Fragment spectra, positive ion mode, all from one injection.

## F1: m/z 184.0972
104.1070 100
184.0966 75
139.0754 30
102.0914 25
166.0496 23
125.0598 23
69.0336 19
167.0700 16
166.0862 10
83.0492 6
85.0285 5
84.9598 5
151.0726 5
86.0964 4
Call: The ion is C9H14NO3+. Elutes at 15 s.

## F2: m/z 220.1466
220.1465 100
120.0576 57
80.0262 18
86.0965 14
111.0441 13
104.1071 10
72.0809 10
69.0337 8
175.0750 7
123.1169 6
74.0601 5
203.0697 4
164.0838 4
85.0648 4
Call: C11H23ClNO+; most likely C11H22ClNO as [M+H]+. No structure assigned. Confidence 0.83. Elutes at 20 s.
Candidates for C11H22ClNO [M+H]+, with the chance of each: CC1(C)CC(O)CC(C)(C)N1CCCl (in silico) 17%; not listed 83%
Fragment ions: 69.0337 = C4H5O+; 72.0809 = C4H10N+; 74.0601 = C3H8NO+; 80.0262 = C2H7ClN+; 85.0648 = C5H9O+; 86.0965 = C5H12N+; 104.1071 = C5H14NO+; 120.0576 = C5H11ClN+; 123.1169 = C9H15+ loss of C2H8ClNO; 164.0838 = C7H15ClNO+ loss of C4H8; 220.1465 = precursor

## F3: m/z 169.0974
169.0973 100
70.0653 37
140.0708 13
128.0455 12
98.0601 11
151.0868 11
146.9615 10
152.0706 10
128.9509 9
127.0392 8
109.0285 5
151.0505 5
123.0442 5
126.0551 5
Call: C8H13N2O2+; most likely C8H12N2O2 as [M+H]+. No structure assigned. Confidence 0.80. Elutes at 28 s.
Candidates for C8H12N2O2 [M+H]+, with the chance of each: Cyclo(-Ala-Pro), CC1N=C(O)C2CCCN2C1=O 19%; 2-oxa-5,9-diazatricyclo[6.3.0.01,5]undecan-6-one, O=C1CC2NCCC23OCCN13 4%; not listed 77%
Fragment ions: 70.0653 = C4H8N+ loss of C4H5NO2; 98.0601 = C5H8NO+ loss of C3H5NO; 109.0285 = C6H5O2+ loss of C2H8N2; 123.0442 = C7H7O2+ loss of CH6N2; 126.0551 = C6H8NO2+ loss of C2H5N; 140.0708 = C7H10NO2+ loss of CH3N; 151.0868 = C8H11N2O+ loss of H2O; 152.0706 = C8H10NO2+ loss of NH3; 169.0973 = precursor

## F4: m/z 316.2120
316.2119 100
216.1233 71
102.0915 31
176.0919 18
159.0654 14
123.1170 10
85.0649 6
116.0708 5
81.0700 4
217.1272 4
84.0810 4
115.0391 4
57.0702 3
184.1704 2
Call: Tentatively COC(=O)CCC(=O)OCCN1C(C)(C)CC(O)CC1(C)C (C16H29NO5, [M+H]+). Confidence 0.64. Elutes at 30 s.
Candidates for C16H29NO5 [M+H]+, with the chance of each: COC(=O)CCC(=O)OCCN1C(C)(C)CC(O)CC1(C)C 64%; C=C(CC(=O)OC)OOCCN1C(C)(C)CC(O)CC1(C)C 6%; COC(=O)CCC(=O)OCCN1C(C)(C)CCC(O)C1(C)C 3%; not listed 27%
Fragment ions: 81.0700 = C6H9+; 84.0810 = C5H10N+; 85.0649 = C5H9O+; 102.0915 = C5H12NO+; 115.0391 = C5H7O3+; 116.0708 = C5H10NO2+; 123.1170 = C9H15+; 159.0654 = C7H11O4+; 176.0919 = C7H14NO4+; 216.1233 = C10H18NO4+; 316.2119 = precursor

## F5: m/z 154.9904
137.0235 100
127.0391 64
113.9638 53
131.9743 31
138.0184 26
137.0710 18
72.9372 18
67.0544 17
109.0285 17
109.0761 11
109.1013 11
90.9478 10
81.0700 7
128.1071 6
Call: Reads as iron adduct ion (FeC4H7N2O+). Confidence 0.93. Elutes at 30 s.

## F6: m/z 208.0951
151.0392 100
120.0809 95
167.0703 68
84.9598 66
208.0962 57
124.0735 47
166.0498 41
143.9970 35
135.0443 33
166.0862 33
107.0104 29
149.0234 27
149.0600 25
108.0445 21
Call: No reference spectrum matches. No formula scored well. Small ions: 120.0809 C8H10N+, 108.0445 C6H6NO+. Possible markers: 120.0809 (phenylalanine immonium). Elutes at 31 s.

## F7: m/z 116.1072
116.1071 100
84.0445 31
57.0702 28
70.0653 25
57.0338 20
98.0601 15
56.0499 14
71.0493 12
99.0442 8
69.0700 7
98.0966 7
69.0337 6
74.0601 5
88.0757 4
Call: The ion is C6H14NO+. May be an in-source fragment. Confidence 1.00. Elutes at 31 s.
Fragment ions: 56.0499 = C3H6N+ loss of C3H8O; 57.0338 = C3H5O+ loss of C3H9N; 57.0702 = C4H9+ loss of C2H5NO; 69.0700 = C5H9+ loss of CH5NO; 70.0653 = C4H8N+ loss of C2H6O; 71.0493 = C4H7O+ loss of C2H7N; 74.0601 = C3H8NO+ loss of C3H6; 88.0757 = C4H10NO+ loss of C2H4; 98.0966 = C6H12N+ loss of H2O; 116.1071 = precursor

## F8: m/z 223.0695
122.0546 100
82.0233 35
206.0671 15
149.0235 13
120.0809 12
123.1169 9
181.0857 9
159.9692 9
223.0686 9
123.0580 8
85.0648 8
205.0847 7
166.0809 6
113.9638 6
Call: The ion is C8H12N2NaO4+. This ion alone may not settle the call. Elutes at 33 s.

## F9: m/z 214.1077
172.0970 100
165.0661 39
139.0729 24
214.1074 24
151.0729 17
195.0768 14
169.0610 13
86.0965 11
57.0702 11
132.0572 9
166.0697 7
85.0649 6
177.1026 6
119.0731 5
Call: C10H16NO4+; most likely C10H15NO4 as [M+H]+. No structure assigned. Confidence 0.83. Elutes at 36 s.
Fragment ions: 57.0702 = C4H9+; 85.0649 = C5H9O+; 86.0965 = C5H12N+; 172.0970 = C8H14NO3+ loss of C2H2O; 214.1074 = precursor

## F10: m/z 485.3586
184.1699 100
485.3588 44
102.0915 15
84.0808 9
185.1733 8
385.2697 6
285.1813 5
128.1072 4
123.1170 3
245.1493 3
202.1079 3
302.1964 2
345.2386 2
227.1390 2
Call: Best ion formula, uncertain: C26H49N2O6+. Confidence 0.50. Elutes at 37 s.
Candidates for C26H48N2O6 [M+H]+, with the chance of each: CC1(C)CC(O)CC(C)(C)N1CCOC(=O)CCC(=O)OCCN1C(C)(C)CC(O)CC1(C)C (in silico) 16%; not listed 84%
Fragment ions: 84.0808 = C5H10N+; 102.0915 = C5H12NO+; 128.1072 = C7H14NO+; 184.1699 = C11H22NO+; 285.1813 = C14H25N2O4+; 385.2697 = C20H37N2O5+; 485.3588 = precursor

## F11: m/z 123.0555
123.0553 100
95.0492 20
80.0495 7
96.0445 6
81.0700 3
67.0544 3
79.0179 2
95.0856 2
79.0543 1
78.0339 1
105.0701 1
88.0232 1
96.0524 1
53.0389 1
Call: The ion is C6H7N2O+. Elutes at 38 s.

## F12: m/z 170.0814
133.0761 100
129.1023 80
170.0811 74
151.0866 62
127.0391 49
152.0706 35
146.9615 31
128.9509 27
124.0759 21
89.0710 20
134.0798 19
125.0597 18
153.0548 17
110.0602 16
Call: The ion is C8H12NO3+. Elutes at 39 s.

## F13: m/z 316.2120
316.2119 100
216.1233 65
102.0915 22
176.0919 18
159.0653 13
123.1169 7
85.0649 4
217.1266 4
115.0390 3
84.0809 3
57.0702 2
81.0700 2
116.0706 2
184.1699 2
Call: Tentatively COC(=O)CCC(=O)OCCN1C(C)(C)CC(O)CC1(C)C (C16H29NO5, [M+H]+). Confidence 0.65. Elutes at 41 s.
Candidates for C16H29NO5 [M+H]+, with the chance of each: COC(=O)CCC(=O)OCCN1C(C)(C)CC(O)CC1(C)C 65%; C=C(CC(=O)OC)OOCCN1C(C)(C)CC(O)CC1(C)C 6%; COC(=O)CCC(=O)OCCN1C(C)(C)CCC(O)C1(C)C 3%; not listed 26%
Fragment ions: 84.0809 = C5H10N+; 85.0649 = C5H9O+; 102.0915 = C5H12NO+; 115.0390 = C5H7O3+; 123.1169 = C9H15+; 159.0653 = C7H11O4+; 176.0919 = C7H14NO4+; 216.1233 = C10H18NO4+; 316.2119 = precursor

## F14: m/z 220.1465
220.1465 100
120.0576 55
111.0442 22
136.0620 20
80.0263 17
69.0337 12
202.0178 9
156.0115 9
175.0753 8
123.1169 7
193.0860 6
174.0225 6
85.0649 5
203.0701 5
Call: C11H23ClNO+; most likely C11H22ClNO as [M+H]+. No structure assigned. Confidence 0.82. Elutes at 41 s.
Candidates for C11H22ClNO [M+H]+, with the chance of each: CC1(C)CC(O)CC(C)(C)N1CCCl (in silico) 21%; not listed 79%
Fragment ions: 69.0337 = C4H5O+; 80.0263 = C2H7ClN+; 85.0649 = C5H9O+; 120.0576 = C5H11ClN+; 123.1169 = C9H15+ loss of C2H8ClNO; 220.1465 = precursor

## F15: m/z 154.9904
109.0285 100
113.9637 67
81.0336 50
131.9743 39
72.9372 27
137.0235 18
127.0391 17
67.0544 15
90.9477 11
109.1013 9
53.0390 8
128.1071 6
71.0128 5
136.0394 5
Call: Reads as iron adduct ion (FeC4H7N2O+). Confidence 0.93. Elutes at 46 s.

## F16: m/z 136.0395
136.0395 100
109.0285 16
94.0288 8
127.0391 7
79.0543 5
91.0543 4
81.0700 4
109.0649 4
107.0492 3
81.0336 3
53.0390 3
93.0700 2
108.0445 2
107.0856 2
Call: The ion is C7H6NO2+. Elutes at 47 s.

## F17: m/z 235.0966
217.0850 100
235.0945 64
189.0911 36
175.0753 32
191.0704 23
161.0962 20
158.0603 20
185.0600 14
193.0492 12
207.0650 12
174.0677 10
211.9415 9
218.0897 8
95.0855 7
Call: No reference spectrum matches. No formula scored well. Mass differences fit H2O to 217.0850, CH2O2 to 189.0911, C2H4O2 to 175.0753, C2H2O3 to 161.0962. Small ions: 95.0855 C7H11+. Elutes at 51 s.

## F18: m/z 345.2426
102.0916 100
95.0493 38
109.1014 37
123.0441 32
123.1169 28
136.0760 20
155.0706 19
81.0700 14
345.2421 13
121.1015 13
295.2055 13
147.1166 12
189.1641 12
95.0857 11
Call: The ion is C22H33O3+. Confidence 0.98. Elutes at 52 s.
Fragment ions: 81.0700 = C6H9+; 95.0493 = C6H7O+; 95.0857 = C7H11+; 109.1014 = C8H13+; 123.0441 = C7H7O2+; 123.1169 = C9H15+; 147.1166 = C11H15+; 155.0706 = C8H11O3+; 189.1641 = C14H21+; 295.2055 = C21H27O+ loss of CH6O2; 345.2421 = precursor

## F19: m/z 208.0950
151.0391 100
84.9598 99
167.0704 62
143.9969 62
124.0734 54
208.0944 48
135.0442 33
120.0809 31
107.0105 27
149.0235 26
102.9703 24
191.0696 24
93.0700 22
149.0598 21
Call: Best ion formula, uncertain: C9H15NNaO3+. This ion alone may not settle the call. Elutes at 53 s.

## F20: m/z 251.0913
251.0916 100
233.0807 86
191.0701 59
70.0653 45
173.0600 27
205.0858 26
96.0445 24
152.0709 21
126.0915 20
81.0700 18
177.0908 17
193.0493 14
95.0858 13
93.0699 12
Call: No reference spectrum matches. No formula scored well. Mass differences fit H2O to 233.0807, CH2O2 to 205.0858, C2H4O2 to 191.0701, C2H2O3 to 177.0908. Small ions: 96.0445 C5H6NO+, 95.0858 C7H11+, 93.0699 C7H9+, 81.0700 C6H9+, 70.0653 C4H8N+. Possible markers: 70.0653 (proline immonium). Elutes at 53 s.

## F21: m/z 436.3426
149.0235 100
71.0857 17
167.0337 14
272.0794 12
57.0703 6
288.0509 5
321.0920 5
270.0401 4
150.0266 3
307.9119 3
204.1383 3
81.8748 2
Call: C26H46NO4+; most likely C26H42O4 as [M+NH4]+. No structure assigned. Confidence 0.91. Elutes at 55 s.
Candidates for C26H42O4 [M+NH4]+, with the chance of each: Dinonyl phthalate, CCCCCCCCCOC(=O)c1ccccc1C(=O)OCCCCCCCCC 11%; Octyl decyl phthalate, CCCCCCCCCCOC(=O)c1ccccc1C(=O)OCCCCCCCC 5%; 1-O-heptyl 2-O-undecyl benzene-1,2-dicarboxylate, CCCCCCCCCCCOC(=O)c1ccccc1C(=O)OCCCCCCC 4%; bis(2-ethylheptyl) benzene-1,2-dicarboxylate, CCCCCC(CC)COC(=O)c1ccccc1C(=O)OCC(CC)CCCCC 3%; not listed 77%
Fragment ions: 57.0703 = C4H9+; 71.0857 = C5H11+; 149.0235 = C8H5O3+; 167.0337 = C8H7O4+

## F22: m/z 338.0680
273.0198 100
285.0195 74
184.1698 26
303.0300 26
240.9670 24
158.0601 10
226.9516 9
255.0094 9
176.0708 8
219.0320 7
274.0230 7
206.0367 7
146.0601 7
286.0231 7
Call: C12H18Cl2N3O4+; most likely C12H14Cl2N2O4 as [M+NH4]+. No structure assigned. Confidence 0.86. Elutes at 56 s.
Candidates for C12H14Cl2N2O4 [M+NH4]+, with the chance of each: NC(=O)c1ccc(C(O)C(CO)NC(=O)C(Cl)Cl)cc1 18%; O=CNc1ccc(C(O)C(CO)NC(=O)C(Cl)Cl)cc1 (in silico) 12%; not listed 70%
Fragment ions: 146.0601 = C9H8NO+; 158.0601 = C10H8NO+; 176.0708 = C10H10NO2+; 206.0367 = C11H9ClNO+; 219.0320 = C11H8ClN2O+; 255.0094 = C11H9Cl2N2O+ loss of CH9NO3; 273.0198 = C11H11Cl2N2O2+ loss of CH7NO2; 285.0195 = C12H11Cl2N2O2+ loss of 2 H2O + NH3; 303.0300 = C12H13Cl2N2O3+ loss of H2O + NH3

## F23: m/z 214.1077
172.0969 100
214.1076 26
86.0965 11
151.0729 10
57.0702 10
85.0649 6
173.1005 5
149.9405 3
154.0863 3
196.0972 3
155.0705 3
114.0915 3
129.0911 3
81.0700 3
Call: C10H16NO4+; most likely C10H15NO4 as [M+H]+. No structure assigned. Confidence 0.78. Elutes at 57 s.
Fragment ions: 57.0702 = C4H9+; 85.0649 = C5H9O+; 86.0965 = C5H12N+; 172.0969 = C8H14NO3+ loss of C2H2O; 214.1076 = precursor

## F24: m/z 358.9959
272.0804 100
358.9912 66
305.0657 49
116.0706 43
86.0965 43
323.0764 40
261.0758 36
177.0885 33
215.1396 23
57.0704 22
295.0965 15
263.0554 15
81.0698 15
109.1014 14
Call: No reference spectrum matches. No formula scored well. Small ions: 116.0706 C5H10NO2+, 109.1014 C8H13+, 86.0965 C5H12N+, 81.0698 C6H9+, 57.0704 C4H9+. Possible markers: 86.0965 (leucine or isoleucine immonium). Elutes at 59 s.

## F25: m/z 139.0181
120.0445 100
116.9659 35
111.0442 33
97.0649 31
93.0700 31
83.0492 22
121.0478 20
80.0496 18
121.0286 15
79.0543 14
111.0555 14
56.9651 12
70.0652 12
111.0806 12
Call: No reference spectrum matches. No formula scored well. Elutes at 60 s.

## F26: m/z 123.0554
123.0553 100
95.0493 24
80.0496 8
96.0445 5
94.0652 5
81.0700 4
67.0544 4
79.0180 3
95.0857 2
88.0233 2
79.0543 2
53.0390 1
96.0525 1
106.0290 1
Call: The ion is C6H7N2O+. Elutes at 62 s.

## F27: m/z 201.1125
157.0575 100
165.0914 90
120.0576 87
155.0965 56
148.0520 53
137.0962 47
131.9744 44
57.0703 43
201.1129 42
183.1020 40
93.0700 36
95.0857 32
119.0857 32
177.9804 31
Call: C10H17O4+; most likely C10H16O4 as [M+H]+. No structure assigned. Elutes at 62 s.

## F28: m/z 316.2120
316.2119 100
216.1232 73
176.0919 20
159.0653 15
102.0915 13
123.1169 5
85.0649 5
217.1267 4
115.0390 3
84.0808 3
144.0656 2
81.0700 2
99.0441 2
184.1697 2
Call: Tentatively COC(=O)CCC(=O)OCCN1C(C)(C)CC(O)CC1(C)C (C16H29NO5, [M+H]+). Confidence 0.66. Elutes at 62 s.
Candidates for C16H29NO5 [M+H]+, with the chance of each: COC(=O)CCC(=O)OCCN1C(C)(C)CC(O)CC1(C)C 66%; C=C(CC(=O)OC)OOCCN1C(C)(C)CC(O)CC1(C)C 6%; COC(=O)CCC(=O)OCCN1C(C)(C)CCC(O)C1(C)C 3%; not listed 25%
Fragment ions: 84.0808 = C5H10N+; 85.0649 = C5H9O+; 102.0915 = C5H12NO+; 115.0390 = C5H7O3+; 123.1169 = C9H15+; 159.0653 = C7H11O4+; 176.0919 = C7H14NO4+; 216.1232 = C10H18NO4+; 316.2119 = precursor

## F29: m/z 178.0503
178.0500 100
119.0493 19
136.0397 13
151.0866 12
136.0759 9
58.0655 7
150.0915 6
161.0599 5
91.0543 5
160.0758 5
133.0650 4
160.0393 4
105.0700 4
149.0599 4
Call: The ion is C9H8NO3+. This scan alone may not settle the call. Elutes at 62 s.

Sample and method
Organism or sample type: Alternaria
Acquired on: Q Exactive
Study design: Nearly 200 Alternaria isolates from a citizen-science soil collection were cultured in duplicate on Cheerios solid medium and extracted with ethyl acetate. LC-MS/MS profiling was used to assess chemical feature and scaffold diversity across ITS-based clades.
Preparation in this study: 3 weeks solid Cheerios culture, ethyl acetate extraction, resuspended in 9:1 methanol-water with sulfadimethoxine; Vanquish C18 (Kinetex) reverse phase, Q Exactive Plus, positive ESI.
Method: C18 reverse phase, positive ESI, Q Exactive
Material: fungal culture extract
Extract: ethyl acetate
Time: 3 weeks
Study: Chemical and Genetic Fungal Diversity
